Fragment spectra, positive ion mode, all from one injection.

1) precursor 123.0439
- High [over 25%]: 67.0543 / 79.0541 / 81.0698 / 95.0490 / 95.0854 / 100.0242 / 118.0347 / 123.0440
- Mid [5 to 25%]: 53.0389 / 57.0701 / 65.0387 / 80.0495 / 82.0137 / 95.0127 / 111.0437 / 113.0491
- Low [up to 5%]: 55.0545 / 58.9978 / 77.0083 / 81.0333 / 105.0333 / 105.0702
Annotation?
Ion C7H7O2+, likely [M+H]+ of C7H6O2; structure open. RT = 8.4 min

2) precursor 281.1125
- High [over 25%]: 70.0287 [C3H4NO+] / 120.0806 [C8H10N+] / 166.0860 [C9H12NO2+] / 235.1072 [C12H15N2O3+] / 281.1133 [C13H17N2O5+ precursor]
- Mid [5 to 25%]: 74.0235 [C2H4NO2+] / 189.1019 [C11H13N2O+]
- Low [up to 5%]: 88.0391 [C3H6NO2+] / 130.0649 / 149.0595 / 218.0809 [C12H12NO3+]
What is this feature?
Tentatively beta-aspartyl-phenylalanine, NC(CC(=O)NC(Cc1ccccc1)C(=O)O)C(=O)O (C13H16N2O5, [M+H]+). RT = 8.4 min.
Structure candidates for C13H16N2O5 [M+H]+, most likely first: 62% beta-aspartyl-phenylalanine, NC(CC(=O)NC(Cc1ccccc1)C(=O)O)C(=O)O; 5% Asp-Phe, NC(CC(=O)O)C(=O)NC(Cc1ccccc1)C(=O)O; 33% not listed

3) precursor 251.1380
- High [over 25%]: 105.0333 [C7H5O+ benzoyl] / 188.1067 [C12H14NO+] / 251.1385 [C13H19N2O3+ precursor]
- Mid [5 to 25%]: 84.0806 [C5H10N+] / 205.1334 [C12H17N2O+]
Annotation?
[M+H]+ of C13H18N2O3, probably 2-amino-6-(phenylformamido)hexanoic acid, NC(CCCCNC(=O)c1ccccc1)C(=O)O. RT = 8.4 min.
Structure candidates for C13H18N2O3 [M+H]+, most likely first: 75% 2-amino-6-(phenylformamido)hexanoic acid, NC(CCCCNC(=O)c1ccccc1)C(=O)O; 25% not listed

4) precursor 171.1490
- High [over 25%]: 72.0444 [C3H6NO+] / 89.0708 [C3H9N2O+] / 171.1490 [C9H19N2O+ precursor]
- Mid [5 to 25%]: 67.0544 [C5H7+] / 79.0542 [C6H7+] / 81.0334 [C5H5O+] / 83.0490 [C5H7O+] / 83.0854 [C6H11+] / 85.0646 [C5H9O+] / 107.0491 / 111.0442 / 125.0596 / 135.0442 / 153.0544
- Low [up to 5%]: 69.0699 [C5H9+] / 81.0700 [C6H9+] / 82.0650 [C5H8N+] / 86.0963 [C5H12N+] / 97.0646 [C6H9O+] / 100.0754 [C5H10NO+] / 153.0910 / 156.0639
What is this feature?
Ion C9H19N2O+, likely [M+H]+ of C9H18N2O; structure open. RT = 8.4 min.
Structure candidates for C9H18N2O [M+H]+, most likely first: 22% 3-Cyclohexyl-1,1-dimethylurea, CN(C)C(=O)NC1CCCCC1; 78% not listed

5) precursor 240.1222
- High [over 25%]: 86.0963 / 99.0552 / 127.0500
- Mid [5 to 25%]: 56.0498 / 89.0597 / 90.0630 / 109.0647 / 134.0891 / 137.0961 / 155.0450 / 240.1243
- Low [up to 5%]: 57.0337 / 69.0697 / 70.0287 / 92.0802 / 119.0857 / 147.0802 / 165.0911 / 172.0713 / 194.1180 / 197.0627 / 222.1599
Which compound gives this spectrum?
Ion formula C12H18NO4+; adduct and structure open. This scan alone may not settle the call. Some main peaks are unassigned, so the spectrum may be mixed. RT = 8.4 min

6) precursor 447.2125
- High [over 25%]: 182.0962 [C13H12N+] / 226.1222 [C15H16NO+] / 271.1797 [C17H23N2O+]
- Mid [5 to 25%]: 90.0912 [C4H12NO+]
- Low [up to 5%]: 70.0652 / 447.2112 [C23H31N2O7+ precursor]
Best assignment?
Ion formula probably C23H31N2O7+. RT = 8.4 min.
Structure candidates for C23H30N2O7 [M]+, most likely first: 22% CC(OCC[N+](C)(C)C1OC(C(=O)[O-])C(O)C(O)C1O)(c1ccccc1)c1ccccn1; 78% not listed

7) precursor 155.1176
- High [over 25%]: 72.9370 / 84.0807 [C5H10N+] / 86.0963 [C5H12N+] / 99.0552 [C4H7N2O+] / 113.9635 / 131.9741 / 137.0231 / 155.1173 [C8H15N2O+ precursor]
- Mid [5 to 25%]: 56.0497 [C3H6N+] / 69.0699 [C5H9+] / 70.0288 [C3H4NO+] / 81.0698 [C6H9+] / 87.0553 [C3H7N2O+] / 90.9476 / 95.0493 [C6H7O+] / 95.0856 [C7H11+] / 109.0647 [C7H9O+] / 112.0755 [C6H10NO+] / 112.1120 [C7H14N+] / 113.1073 [C6H13N2+] / 137.0596 / 138.0912 [C8H12NO+]
What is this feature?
Ion C8H15N2O+, likely [M+H]+ of C8H14N2O; structure open. RT = 8.5 min

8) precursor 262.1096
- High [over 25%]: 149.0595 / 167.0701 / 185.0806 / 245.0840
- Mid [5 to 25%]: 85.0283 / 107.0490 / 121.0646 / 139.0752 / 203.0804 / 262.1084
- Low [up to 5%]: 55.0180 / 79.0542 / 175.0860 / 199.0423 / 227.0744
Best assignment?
Precursor loses NH3 to 245.0840. Formula candidates: C11H20NO4S+ (88% of fragment height). Under C11H20NO4S+: fragments: 245.0840 C11H17O4S+, 199.0423 C9H11O3S+, 185.0806 C9H13O4+, 167.0701 C9H11O3+, 149.0595 C9H9O2+, 139.0752 C8H11O2+, 121.0646 C8H9O+, 107.0490 C7H7O+, 85.0283 C4H5O2+. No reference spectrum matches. RT = 8.5 min

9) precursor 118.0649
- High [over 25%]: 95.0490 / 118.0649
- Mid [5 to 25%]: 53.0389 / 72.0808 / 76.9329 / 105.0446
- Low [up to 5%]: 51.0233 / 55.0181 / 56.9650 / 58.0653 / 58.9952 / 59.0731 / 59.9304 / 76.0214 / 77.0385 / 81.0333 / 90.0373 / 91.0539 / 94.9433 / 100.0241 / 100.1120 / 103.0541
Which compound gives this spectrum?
Ion formula C8H8N+; adduct and structure open. RT = 8.5 min

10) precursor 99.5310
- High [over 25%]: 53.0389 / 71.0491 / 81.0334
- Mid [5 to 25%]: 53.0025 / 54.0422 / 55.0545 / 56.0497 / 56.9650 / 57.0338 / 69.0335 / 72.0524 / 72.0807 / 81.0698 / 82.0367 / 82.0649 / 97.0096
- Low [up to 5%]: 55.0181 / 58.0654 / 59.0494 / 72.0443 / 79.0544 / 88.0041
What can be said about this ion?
No formula scored well. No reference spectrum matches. RT = 8.5 min

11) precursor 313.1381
- High [over 25%]: 84.0807 [C5H10N+] / 249.1229 [C13H17N2O3+] / 267.1334 [C13H19N2O4+] / 313.1386 [C14H21N2O6+ precursor]
- Mid [5 to 25%]: 130.0498 [C5H8NO3+] / 164.0166 / 182.0059 / 204.1016 [C12H14NO2+] / 208.0221 / 222.1120 [C12H16NO3+]
- Low [up to 5%]: 84.0437 / 88.0385 / 148.0388 / 180.0112 / 181.0141 / 181.0719 / 184.0787 / 271.0555
What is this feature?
Ion C14H21N2O6+, likely [M+H]+ of C14H20N2O6; structure open. RT = 8.5 min

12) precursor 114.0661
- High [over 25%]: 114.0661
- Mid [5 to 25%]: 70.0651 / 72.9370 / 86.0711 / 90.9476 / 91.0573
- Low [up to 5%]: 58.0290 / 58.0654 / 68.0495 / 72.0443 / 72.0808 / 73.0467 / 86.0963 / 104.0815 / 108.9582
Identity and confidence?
Ion formula C4H8N3O+; adduct and structure open. This scan alone may not settle the call. RT = 8.5 min

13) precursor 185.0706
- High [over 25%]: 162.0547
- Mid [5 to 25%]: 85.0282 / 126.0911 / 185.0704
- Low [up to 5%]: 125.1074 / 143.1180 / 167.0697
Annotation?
No formula scored well. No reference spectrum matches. RT = 8.5 min

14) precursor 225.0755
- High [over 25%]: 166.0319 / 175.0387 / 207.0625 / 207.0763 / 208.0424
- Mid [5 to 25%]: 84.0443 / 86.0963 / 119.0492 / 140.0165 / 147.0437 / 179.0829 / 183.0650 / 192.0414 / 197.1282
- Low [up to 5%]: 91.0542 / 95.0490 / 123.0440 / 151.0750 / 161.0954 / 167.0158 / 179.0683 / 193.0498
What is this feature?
Fragments with one fitting formula: 84.0443 C4H6NO+. No formula scored well. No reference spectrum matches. RT = 8.6 min

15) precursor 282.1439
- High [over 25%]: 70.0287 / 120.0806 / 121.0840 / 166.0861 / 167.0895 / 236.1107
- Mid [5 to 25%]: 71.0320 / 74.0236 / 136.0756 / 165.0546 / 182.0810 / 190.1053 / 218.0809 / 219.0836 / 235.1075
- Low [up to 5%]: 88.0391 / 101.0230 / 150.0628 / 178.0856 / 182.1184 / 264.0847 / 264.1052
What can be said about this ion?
Fragments with one fitting formula: 136.0756 C8H10NO+, 120.0806 C8H10N+, 74.0236 C2H4NO2+, 70.0287 C3H4NO+. Possible markers: 136.0756 (tyrosine immonium), 120.0806 (phenylalanine immonium). No formula scored well. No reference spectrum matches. RT = 8.6 min

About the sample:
Organism or sample type: Homo sapiens
Sample metadata: material: urine; method: LC-MS/MS positive, data-dependent MS2 setting IE2; treatment: nonsmokers
Data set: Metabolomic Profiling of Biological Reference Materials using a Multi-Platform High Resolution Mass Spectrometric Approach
Keywords: Metabolomics, Biofluid
MassIVE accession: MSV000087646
